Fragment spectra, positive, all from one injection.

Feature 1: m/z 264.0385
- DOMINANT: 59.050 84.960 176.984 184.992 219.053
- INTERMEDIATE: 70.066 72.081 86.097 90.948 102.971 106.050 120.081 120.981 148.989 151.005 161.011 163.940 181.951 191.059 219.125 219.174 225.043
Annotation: Probably not a sample metabolite as such: calcium adduct ion, CaC8H13N2O4Na+. tR 9.7 min.

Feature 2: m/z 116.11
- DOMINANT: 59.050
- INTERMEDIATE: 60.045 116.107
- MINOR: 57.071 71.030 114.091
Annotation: No confident formula. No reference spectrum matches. tR 9.7 min.

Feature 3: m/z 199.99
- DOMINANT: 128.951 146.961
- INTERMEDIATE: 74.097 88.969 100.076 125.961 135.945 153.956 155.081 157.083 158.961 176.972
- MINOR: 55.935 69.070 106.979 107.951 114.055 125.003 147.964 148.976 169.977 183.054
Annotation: Reads as inorganic or metal-containing ion. tR 9.7 min.

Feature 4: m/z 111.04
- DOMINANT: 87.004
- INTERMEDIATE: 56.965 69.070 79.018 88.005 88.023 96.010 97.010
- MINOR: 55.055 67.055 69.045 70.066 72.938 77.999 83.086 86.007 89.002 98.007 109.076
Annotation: No confident formula. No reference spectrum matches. tR 9.7 min.

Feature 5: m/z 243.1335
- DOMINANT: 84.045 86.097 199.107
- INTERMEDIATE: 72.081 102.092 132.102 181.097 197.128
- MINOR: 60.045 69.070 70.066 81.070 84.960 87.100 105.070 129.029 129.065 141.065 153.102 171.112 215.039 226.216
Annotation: Small ions: 86.097 C5H12N+, 84.045 C4H6NO+, 72.081 C4H10N+. No confident formula. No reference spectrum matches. tR 9.8 min.

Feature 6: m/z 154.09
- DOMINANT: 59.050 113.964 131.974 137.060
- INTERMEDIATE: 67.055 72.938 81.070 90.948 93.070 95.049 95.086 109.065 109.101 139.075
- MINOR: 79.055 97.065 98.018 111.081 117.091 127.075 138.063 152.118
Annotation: No confident formula. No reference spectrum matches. tR 9.8 min.

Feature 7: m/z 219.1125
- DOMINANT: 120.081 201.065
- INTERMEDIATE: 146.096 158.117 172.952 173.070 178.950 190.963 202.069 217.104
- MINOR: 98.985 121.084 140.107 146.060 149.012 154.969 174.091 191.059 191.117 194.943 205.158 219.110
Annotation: Small ions: 146.060 C9H8NO+, 120.081 C8H10N+. No confident formula. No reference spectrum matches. tR 9.8 min.

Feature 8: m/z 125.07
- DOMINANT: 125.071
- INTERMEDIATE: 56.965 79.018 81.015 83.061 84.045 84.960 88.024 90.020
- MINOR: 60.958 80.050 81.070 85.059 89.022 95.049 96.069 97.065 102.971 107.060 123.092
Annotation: Small ions: 84.045 C4H6NO+, 83.061 C4H7N2+, 79.018 C5H3O+. No confident formula. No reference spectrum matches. tR 9.8 min.

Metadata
Sample origin: Nostoc punctiforme
MS platform: Q Exactive
Preparation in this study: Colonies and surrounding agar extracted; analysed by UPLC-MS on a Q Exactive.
Extract: colony and surrounding agar
Medium: BG11 agar (with nitrogen)
Genotype: pks2 knockout
Strain: ATCC 29133 (PCC 73102)
Project: Nostoc punctiforme ATCC 29133
Accession: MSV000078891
